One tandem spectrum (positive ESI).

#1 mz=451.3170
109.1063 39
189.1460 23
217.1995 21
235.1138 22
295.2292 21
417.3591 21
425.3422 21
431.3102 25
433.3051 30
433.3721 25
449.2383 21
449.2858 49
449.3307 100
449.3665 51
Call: Losses from the precursor: H2O to 433.3051, HF to 431.3102. No confident formula. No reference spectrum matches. RT = 7.6 min

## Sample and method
Organism or sample type: Homo sapiens
Mass spectrometer: maXis
Treatment: decomposition of donor body outdoors
Clinical group: deceased
Extract: 80% methanol
Method: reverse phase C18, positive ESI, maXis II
Material: skin swab
Study: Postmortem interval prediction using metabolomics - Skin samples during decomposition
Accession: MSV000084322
